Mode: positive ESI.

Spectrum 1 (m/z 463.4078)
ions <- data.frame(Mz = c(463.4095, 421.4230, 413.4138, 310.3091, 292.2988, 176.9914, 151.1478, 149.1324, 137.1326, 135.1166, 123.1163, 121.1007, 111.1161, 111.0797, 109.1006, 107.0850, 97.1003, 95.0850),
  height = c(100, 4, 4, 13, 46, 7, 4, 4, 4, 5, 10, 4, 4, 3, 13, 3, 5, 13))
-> Low-mass fragments fit 123.1163 C9H15+, 109.1006 C8H13+, 95.0850 C7H11+. No confident formula. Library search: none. Eluted at 58.2 min.

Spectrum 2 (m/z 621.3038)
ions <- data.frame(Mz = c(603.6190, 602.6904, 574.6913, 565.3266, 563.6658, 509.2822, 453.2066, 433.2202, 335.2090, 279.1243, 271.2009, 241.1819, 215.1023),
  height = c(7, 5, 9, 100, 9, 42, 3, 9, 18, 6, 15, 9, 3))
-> Composition C33H51O7P2+; not identified further. A better scan would help confirm this. Eluted at 58.2 min.

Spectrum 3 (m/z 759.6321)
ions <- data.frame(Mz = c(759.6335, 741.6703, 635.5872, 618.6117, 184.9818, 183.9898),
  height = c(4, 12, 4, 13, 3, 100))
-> Tentative composition C43H88N2O6P+. A better scan would help confirm this. Eluted at 58.2 min.

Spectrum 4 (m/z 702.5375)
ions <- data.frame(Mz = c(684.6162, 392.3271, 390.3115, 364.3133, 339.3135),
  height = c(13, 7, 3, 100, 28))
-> Tentative composition C39H77NO7P+. A better scan would help confirm this. Eluted at 58.7 min.

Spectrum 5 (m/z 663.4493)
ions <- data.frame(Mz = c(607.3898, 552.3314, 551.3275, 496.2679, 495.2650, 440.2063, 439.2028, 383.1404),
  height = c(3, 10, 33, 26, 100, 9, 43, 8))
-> Fragment formulas: 551.3275 C34H48O4P+, 495.2650 C30H40O4P+, 439.2028 C26H32O4P+, 383.1404 C22H24O4P+. [M+H]+ of C42H63O4P, probably Tris(2,4-di-tert-butylphenyl)phosphate, CC(C)(C)c1ccc(OP(=O)(Oc2ccc(C(C)(C)C)cc2C(C)(C)C)Oc2ccc(C(C)(C)C)cc2C(C)(C)C)c(C(C)(C)C)c1. Class: Organic phosphoric acids and derivatives. Eluted at 58.8 min.
Candidates for C42H63O4P [M+H]+, with the chance of each: Tris(2,4-di-tert-butylphenyl)phosphate, CC(C)(C)c1ccc(OP(=O)(Oc2ccc(C(C)(C)C)cc2C(C)(C)C)Oc2ccc(C(C)(C)C)cc2C(C)(C)C)c(C(C)(C)C)c1 (0.84) | other (0.16)

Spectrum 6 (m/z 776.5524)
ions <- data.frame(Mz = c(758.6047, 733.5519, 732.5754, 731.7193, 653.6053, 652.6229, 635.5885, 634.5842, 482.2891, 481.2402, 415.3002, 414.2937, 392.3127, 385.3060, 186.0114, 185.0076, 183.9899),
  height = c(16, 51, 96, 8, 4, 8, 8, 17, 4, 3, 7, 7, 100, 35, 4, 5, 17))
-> Neutral losses: HNCO to 733.5519. Tentative composition C45H79NO7P+. A better scan would help confirm this. Eluted at 58.3 min.

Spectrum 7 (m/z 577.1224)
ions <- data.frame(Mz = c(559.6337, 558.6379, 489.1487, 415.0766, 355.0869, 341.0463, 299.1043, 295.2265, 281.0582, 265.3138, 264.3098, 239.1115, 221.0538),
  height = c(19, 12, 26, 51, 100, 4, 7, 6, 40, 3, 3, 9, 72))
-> Reads as siloxane background ion. A better scan would help confirm this. Eluted at 58.8 min.

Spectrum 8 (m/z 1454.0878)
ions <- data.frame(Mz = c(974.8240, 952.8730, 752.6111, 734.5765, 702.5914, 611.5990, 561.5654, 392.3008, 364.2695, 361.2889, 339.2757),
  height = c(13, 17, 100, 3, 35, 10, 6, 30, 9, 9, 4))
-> Tentative composition C80H156N2NaO14P2+. This ion alone may not settle the call. Much of the strong signal is not assigned to this ion. Eluted at 58.3 min.

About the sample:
Organism or sample type: Homo sapiens
Mass spectrometer: LTQ Orbitrap Velos
Preparation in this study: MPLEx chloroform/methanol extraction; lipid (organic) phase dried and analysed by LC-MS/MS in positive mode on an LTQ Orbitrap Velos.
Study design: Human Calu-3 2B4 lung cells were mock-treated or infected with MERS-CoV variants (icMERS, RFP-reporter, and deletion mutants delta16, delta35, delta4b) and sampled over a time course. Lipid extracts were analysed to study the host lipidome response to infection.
This injection: material: Calu-3 2B4 cells; time: 24 hours; treatment: MERS-CoV delta16 mutant infection; method: lipidomics, positive mode
Study: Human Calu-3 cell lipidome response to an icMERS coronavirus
